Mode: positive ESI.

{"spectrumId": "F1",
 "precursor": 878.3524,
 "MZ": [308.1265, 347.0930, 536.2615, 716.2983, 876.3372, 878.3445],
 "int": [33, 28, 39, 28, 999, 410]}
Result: Best ion formula, uncertain: C66H44N3+. tR 3.8 min.

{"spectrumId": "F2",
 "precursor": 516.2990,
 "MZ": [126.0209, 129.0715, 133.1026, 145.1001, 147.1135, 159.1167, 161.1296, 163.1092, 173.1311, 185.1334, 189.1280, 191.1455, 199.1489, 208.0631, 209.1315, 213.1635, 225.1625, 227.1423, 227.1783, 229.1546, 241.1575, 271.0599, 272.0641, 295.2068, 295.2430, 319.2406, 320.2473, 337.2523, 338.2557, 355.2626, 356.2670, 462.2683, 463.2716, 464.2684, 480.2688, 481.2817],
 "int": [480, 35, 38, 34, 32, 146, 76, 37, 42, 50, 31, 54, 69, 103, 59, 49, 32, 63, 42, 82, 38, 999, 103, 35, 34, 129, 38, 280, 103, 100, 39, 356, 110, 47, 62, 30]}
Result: Assigned ions: 337.2523 C24H33O+, 126.0209 C2H8NO3S+. Best ion formula, uncertain: C26H46NO7S+. tR 3.7 min.

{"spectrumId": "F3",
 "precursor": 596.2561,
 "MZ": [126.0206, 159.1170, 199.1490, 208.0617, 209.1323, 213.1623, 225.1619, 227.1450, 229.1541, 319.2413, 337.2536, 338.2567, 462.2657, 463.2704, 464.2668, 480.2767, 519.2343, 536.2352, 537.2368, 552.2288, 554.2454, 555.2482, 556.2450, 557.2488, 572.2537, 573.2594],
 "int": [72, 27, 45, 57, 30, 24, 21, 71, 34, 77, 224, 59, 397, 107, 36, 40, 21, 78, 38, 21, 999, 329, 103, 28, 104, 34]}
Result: C26H46NO10S2+; most likely C26H45NO10S2 as [M+H]+. No structure assigned. tR 3.9 min.

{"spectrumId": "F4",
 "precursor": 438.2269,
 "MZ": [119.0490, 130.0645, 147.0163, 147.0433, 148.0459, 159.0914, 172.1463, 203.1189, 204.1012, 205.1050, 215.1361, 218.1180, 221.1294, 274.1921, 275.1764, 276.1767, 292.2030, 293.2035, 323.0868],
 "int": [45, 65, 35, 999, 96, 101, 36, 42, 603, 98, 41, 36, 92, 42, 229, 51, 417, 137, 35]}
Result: C26H32NO5+; most likely C26H31NO5 as [M+H]+. No structure assigned. Confidence 0.87. tR 3.3 min.

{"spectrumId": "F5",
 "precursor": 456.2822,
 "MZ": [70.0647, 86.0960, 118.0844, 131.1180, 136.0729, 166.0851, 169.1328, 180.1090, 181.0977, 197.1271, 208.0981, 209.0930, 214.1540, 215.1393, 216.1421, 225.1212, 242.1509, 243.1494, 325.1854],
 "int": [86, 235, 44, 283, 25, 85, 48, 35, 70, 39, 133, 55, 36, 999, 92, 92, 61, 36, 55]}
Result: Main product ions: 131.1180 C6H15N2O+, 86.0960 C5H12N+, 70.0647 C4H8N+. C21H38N5O6+; most likely C21H37N5O6 as [M+H]+. No structure assigned. tR 2.4 min.

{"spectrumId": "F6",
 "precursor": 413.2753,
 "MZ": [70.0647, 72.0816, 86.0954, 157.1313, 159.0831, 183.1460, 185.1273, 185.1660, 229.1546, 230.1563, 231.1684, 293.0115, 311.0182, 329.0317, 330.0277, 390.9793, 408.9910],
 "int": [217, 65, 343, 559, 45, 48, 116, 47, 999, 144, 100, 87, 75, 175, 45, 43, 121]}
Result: Fragments with one fitting formula: 86.0954 C5H12N+, 70.0647 C4H8N+. tR 3.4 min.

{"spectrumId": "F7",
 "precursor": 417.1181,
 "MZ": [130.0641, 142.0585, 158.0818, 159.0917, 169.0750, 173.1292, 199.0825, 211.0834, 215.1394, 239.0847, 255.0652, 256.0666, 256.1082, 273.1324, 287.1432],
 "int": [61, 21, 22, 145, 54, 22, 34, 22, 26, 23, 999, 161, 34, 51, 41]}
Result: Mass differences fit C6H10O5 to 255.0652. Composition C21H21O9+; not identified further. tR 3.0 min.

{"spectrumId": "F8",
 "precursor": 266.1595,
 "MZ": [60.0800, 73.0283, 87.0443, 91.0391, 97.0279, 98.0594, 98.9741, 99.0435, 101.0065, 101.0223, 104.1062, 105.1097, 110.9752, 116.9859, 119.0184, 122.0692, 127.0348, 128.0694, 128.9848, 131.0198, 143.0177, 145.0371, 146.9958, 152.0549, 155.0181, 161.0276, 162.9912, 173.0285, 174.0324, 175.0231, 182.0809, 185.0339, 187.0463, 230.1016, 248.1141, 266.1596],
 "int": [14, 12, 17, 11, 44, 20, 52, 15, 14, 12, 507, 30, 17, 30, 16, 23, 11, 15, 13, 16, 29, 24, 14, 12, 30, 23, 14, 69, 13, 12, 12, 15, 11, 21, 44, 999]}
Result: Mass differences fit C6H10O5 to 104.1062. Tentatively C[N+](C)(C)CCOC1OC(CO)C(O)C(O)C1O or a related isomer (C11H24NO6, [M]+). Confidence 0.58. tR 0.2 min.
Ranked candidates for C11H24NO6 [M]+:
- C[N+](C)(C)CCOC1OC(CO)C(O)C(O)C1O 58%
- none of these 42%

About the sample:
Organism: Mus musculus
Acquired on: maXis
Study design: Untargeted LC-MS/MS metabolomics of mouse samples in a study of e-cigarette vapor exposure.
Run details: extract: methanol; method: C18 reversed-phase UHPLC, positive mode, maXis Impact
Dataset: SEED - - E-cig
